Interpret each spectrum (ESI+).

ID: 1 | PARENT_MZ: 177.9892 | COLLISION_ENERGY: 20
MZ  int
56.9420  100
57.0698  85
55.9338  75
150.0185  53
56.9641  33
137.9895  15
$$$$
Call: Reads as inorganic or metal-containing ion. A better scan would help confirm this. Retention 22.1 min.

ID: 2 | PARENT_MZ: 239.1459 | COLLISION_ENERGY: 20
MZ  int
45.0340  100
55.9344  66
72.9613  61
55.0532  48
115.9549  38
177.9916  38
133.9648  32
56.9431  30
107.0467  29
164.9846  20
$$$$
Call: Ion formula C10H23O6+; adduct and structure open. A better scan would help confirm this. Some main peaks are unassigned, so the spectrum may be mixed. Retention 22.1 min.

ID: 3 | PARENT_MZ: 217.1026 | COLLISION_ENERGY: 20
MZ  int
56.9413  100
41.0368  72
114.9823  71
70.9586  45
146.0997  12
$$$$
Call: Reads as inorganic or metal-containing ion. A better scan would help confirm this. Retention 22.1 min.

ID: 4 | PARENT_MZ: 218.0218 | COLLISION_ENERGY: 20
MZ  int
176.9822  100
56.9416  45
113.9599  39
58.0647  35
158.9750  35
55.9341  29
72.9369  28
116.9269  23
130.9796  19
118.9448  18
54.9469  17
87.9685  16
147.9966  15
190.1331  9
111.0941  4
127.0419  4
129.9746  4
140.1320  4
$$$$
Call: Reads as inorganic or metal-containing ion. Retention 22.1 min.

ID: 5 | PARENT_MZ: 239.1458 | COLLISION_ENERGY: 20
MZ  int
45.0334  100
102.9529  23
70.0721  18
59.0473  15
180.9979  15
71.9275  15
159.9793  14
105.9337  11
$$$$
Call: Ion formula C10H23O6+; adduct and structure open. A better scan would help confirm this. Some main peaks are unassigned, so the spectrum may be mixed. Retention 22.1 min.

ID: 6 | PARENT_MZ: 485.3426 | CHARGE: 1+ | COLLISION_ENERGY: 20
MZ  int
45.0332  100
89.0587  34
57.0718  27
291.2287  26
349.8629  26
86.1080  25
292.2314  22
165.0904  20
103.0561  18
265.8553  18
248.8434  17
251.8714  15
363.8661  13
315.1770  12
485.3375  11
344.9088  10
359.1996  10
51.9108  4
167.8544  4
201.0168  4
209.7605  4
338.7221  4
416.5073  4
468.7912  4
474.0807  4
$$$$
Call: Small ions: 89.0587 C4H9O2+, 45.0332 C2H5O+. Commonly read as 89.0587 (polyethylene glycol unit), though other structures fit. Formula candidates: C27H49O7+ (32% of fragment height). Retention 22.1 min.

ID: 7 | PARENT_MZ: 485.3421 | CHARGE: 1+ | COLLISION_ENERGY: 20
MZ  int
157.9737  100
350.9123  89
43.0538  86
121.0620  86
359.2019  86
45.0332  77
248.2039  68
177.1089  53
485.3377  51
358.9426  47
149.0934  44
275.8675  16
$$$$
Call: Small ions: 45.0332 C2H5O+, 43.0538 C3H7+. Retention 22.1 min.

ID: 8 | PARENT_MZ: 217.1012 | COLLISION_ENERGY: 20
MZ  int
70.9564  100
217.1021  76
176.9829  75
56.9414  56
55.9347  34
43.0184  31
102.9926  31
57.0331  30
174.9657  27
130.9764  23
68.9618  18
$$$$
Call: Reads as inorganic or metal-containing ion. A better scan would help confirm this. Retention 22.1 min.

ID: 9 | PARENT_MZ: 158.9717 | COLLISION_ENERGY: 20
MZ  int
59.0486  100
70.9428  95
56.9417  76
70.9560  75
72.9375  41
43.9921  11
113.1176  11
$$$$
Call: Reads as inorganic or metal-containing ion. Retention 22.1 min.

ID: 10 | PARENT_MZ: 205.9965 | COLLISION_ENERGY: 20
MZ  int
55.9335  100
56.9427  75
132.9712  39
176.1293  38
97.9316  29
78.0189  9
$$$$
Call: Reads as inorganic or metal-containing ion. Retention 22.1 min.

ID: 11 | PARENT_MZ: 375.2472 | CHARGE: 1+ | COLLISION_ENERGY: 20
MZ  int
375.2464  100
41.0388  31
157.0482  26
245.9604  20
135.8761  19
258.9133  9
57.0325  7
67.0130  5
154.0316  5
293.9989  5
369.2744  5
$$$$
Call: Ion formula probably C21H36NaO4+. This ion alone may not settle the call. Retention 22.1 min.

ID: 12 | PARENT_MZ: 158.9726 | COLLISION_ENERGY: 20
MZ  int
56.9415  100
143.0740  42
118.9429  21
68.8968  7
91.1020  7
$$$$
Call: Reads as inorganic or metal-containing ion. Retention 22.1 min.

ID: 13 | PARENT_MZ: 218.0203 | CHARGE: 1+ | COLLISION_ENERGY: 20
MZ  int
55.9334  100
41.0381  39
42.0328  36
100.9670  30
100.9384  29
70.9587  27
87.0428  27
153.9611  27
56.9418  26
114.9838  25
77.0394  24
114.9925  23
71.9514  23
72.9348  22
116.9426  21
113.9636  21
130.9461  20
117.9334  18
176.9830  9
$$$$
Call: Reads as inorganic or metal-containing ion. Retention 22.1 min.

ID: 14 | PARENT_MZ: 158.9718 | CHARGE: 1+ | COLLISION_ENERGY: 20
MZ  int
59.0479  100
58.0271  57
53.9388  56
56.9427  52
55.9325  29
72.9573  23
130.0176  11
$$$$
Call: Reads as inorganic or metal-containing ion. A better scan would help confirm this. Retention 22.1 min.

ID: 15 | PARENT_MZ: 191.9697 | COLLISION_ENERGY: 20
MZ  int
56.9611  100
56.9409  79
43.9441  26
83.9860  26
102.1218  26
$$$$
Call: Reads as inorganic or metal-containing ion. Retention 22.1 min.

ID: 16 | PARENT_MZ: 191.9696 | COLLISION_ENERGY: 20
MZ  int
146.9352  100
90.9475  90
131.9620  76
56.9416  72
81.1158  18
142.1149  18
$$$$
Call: Reads as inorganic or metal-containing ion. Retention 22.1 min.

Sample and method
Organism or sample type: Homo sapiens
Acquired on: Bruker TIMS tof MS
Sample metadata: material: urine; extract: FASP residue (concentrate); chromatography: Reversed phase; Bruker Intensity Solo 1.8 C18-2 (2.1 × 100 mm 1.8 μm 90 Å)
Data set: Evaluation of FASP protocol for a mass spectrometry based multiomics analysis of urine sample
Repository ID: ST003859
